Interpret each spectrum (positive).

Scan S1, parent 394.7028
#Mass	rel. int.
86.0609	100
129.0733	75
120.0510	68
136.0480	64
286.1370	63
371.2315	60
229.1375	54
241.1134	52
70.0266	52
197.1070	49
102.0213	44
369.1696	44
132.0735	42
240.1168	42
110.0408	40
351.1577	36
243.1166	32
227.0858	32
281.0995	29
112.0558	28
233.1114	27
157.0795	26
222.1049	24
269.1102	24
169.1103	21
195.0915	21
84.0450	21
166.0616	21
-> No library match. No confident formula. Small ions: 84.0450 C4H6NO+. Elutes at 163 s.

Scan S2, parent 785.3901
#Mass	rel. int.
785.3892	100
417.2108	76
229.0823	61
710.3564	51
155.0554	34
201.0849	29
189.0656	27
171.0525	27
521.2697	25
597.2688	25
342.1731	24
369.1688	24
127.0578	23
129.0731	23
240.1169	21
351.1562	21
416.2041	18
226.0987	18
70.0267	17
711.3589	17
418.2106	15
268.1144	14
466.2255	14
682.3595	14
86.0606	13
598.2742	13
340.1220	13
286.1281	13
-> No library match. No confident formula. Mass differences fit C2H5NO2 to 710.3564. Small ions: 86.0606 C4H8NO+. Elutes at 164 s.

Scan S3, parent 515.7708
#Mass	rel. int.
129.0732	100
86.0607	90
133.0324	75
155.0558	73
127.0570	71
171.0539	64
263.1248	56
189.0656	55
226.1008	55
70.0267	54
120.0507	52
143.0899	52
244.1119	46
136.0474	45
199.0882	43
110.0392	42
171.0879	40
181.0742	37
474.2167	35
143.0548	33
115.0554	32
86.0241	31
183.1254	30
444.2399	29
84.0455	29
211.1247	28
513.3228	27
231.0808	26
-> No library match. No confident formula. Small ions: 171.0879 C6H11N4O2+, 86.0241 C3H4NO2+. Elutes at 166 s.

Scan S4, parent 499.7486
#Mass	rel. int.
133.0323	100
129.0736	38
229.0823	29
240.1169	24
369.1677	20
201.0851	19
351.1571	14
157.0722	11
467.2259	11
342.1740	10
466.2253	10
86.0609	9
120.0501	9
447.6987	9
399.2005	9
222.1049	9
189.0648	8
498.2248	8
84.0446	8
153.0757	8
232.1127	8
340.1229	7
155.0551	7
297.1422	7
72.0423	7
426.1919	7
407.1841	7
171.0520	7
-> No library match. No confident formula. Small ions: 153.0757 C5H13O5+, 84.0446 C4H6NO+. Elutes at 169 s.

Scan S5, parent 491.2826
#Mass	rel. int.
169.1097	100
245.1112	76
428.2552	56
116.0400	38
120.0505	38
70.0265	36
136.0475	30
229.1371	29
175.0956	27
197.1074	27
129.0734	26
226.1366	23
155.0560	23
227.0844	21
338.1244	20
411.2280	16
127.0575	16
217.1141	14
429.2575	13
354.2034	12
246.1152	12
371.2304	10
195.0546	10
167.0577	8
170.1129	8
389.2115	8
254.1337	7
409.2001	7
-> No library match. No confident formula. Elutes at 175 s.

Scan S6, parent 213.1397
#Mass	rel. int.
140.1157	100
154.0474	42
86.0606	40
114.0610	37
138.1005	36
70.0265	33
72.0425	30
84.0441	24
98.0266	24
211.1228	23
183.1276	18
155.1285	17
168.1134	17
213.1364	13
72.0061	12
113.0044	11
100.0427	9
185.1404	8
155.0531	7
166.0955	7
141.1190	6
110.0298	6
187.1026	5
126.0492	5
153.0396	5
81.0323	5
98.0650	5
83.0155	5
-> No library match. No confident formula. Mass differences fit CH2O to 183.1276. Elutes at 182 s.

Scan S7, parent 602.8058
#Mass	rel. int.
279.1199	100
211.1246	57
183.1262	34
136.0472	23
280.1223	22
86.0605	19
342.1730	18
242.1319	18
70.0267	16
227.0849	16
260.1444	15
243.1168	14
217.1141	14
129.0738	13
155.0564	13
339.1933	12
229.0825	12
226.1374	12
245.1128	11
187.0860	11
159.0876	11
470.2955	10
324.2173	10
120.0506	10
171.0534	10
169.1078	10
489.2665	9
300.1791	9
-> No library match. No confident formula. Small ions: 169.1078 C7H13N4O+, 86.0605 C4H8NO+. Elutes at 187 s.

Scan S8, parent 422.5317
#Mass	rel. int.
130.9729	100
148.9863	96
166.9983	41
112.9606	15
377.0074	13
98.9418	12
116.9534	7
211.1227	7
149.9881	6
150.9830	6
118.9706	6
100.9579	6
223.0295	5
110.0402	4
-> Reads as inorganic or metal-containing ion. Confidence 0.80. Elutes at 244 s.

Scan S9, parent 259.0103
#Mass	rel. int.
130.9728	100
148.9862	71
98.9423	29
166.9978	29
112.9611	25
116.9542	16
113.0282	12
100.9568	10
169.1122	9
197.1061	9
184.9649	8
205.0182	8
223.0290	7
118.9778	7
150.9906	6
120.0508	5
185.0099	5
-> Reads as inorganic or metal-containing ion. This scan alone may not settle the call. Confidence 0.68. Elutes at 248 s.

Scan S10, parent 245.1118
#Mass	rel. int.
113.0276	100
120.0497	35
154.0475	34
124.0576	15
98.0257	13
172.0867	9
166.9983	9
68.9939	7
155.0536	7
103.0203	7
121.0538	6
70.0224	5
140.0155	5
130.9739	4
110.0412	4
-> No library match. No confident formula. Mass differences fit C3H9NO2 to 154.0475. Elutes at 248 s.

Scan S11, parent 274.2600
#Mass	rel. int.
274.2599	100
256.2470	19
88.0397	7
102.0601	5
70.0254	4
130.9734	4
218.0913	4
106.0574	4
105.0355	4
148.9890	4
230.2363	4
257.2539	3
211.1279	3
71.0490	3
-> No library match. No confident formula. Small ions: 71.0490 C4H7O+. Elutes at 254 s.

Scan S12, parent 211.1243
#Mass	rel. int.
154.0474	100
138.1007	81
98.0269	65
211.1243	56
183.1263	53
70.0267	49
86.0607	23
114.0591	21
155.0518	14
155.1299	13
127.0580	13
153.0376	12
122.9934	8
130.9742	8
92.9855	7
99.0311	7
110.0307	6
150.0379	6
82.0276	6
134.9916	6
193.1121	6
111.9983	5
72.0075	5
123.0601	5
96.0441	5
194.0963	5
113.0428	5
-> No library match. No confident formula. Elutes at 267 s.

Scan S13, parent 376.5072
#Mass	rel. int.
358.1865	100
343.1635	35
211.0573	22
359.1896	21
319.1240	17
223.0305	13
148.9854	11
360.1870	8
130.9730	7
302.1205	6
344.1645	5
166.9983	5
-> Reads as inorganic or metal-containing ion. This scan alone may not settle the call. Confidence 0.78. Elutes at 275 s.

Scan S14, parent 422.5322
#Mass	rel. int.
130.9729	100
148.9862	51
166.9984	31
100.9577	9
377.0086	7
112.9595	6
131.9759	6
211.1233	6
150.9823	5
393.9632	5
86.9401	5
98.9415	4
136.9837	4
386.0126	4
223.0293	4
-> Reads as inorganic or metal-containing ion. Confidence 0.80. Elutes at 277 s.

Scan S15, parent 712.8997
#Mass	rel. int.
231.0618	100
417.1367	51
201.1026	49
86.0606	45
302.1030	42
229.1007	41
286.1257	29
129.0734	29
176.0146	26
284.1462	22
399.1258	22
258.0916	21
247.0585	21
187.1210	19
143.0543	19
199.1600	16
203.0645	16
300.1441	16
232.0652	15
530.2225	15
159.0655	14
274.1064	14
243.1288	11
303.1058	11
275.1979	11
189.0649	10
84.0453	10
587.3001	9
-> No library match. No confident formula. Small ions: 159.0655 C7H11O4+. Elutes at 280 s.

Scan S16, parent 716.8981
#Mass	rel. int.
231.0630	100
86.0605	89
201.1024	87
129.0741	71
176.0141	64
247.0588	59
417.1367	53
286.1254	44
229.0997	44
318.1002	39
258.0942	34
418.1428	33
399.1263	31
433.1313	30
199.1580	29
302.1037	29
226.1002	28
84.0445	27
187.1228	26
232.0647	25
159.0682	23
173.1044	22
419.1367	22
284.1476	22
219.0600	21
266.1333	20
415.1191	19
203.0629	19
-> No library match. No confident formula. Small ions: 86.0605 C4H8NO+, 84.0445 C4H6NO+. Elutes at 288 s.

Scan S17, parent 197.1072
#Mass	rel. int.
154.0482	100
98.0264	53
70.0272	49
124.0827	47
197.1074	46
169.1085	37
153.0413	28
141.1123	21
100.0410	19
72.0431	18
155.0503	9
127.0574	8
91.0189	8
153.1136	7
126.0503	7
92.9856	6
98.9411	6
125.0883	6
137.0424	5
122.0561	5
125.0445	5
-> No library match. No confident formula. Elutes at 305 s.

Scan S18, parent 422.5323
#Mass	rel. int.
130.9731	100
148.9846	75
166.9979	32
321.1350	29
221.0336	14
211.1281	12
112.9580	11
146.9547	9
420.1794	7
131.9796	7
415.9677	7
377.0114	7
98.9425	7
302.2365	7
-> Reads as inorganic or metal-containing ion. This scan alone may not settle the call. Confidence 0.78. Elutes at 313 s.

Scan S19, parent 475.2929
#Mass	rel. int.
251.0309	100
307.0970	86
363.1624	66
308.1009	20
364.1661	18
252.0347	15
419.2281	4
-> Best ion formula, uncertain: C26H35N8O+. This ion alone may not settle the call. Much of the strong signal is not assigned to this ion. Elutes at 340 s.

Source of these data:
Source given for the study: Skin microbe isolates
MS platform: impact HD
Preparation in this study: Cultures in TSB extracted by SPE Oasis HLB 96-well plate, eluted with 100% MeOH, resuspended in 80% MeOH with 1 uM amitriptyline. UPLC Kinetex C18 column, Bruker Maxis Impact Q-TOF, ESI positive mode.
Sample: extract: SPE HLB, 100% MeOH elution; material: culture extract of skin isolate; medium: TSB; setting: human skin isolate
Data set: Human Skin Microbiome Isolates
